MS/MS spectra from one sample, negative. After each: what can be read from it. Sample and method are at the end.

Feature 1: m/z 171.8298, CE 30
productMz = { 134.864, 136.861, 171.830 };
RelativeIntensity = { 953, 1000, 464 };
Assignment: Reads as inorganic or metal-containing ion. This scan alone may not settle the call. (p = 0.78). RT 4 s.

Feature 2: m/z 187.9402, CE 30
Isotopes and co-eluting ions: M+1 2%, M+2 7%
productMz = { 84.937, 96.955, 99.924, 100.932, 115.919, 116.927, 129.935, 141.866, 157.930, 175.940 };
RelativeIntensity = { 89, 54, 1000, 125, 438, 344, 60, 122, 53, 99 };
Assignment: Reads as inorganic or metal-containing ion. (p = 0.80). RT 1 s.

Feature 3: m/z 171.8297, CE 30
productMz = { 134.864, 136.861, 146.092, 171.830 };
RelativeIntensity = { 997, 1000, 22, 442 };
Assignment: Reads as inorganic or metal-containing ion. This scan alone may not settle the call. (p = 0.78). RT 7 s.

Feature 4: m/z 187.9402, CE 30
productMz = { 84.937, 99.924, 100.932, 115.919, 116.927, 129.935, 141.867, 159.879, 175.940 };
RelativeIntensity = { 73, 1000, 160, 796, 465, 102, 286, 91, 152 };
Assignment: Reads as inorganic or metal-containing ion. (p = 0.80). RT 5 s.

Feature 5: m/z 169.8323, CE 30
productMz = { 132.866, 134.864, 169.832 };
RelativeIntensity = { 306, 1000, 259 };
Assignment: Reads as inorganic or metal-containing ion. This scan alone may not settle the call. (p = 0.78). RT 3 s.

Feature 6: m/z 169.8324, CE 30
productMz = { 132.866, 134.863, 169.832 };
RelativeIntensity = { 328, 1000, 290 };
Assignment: Reads as inorganic or metal-containing ion. This scan alone may not settle the call. (p = 0.78). RT 7 s.

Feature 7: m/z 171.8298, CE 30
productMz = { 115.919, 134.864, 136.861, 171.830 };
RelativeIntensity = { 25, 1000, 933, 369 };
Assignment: Reads as inorganic or metal-containing ion. This scan alone may not settle the call. (p = 0.78). RT 1 s.

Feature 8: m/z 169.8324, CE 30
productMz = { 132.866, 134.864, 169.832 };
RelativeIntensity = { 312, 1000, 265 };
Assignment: Reads as inorganic or metal-containing ion. This scan alone may not settle the call. (p = 0.78). RT 0 s.

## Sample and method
Sample origin: Homo sapiens
Instrument: Thermo Q Exactive Plus Orbitrap
This injection: time: time point 4; method: HILIC, negative mode; material: jejunum lumen supernatant; factor: Time point 4
Title: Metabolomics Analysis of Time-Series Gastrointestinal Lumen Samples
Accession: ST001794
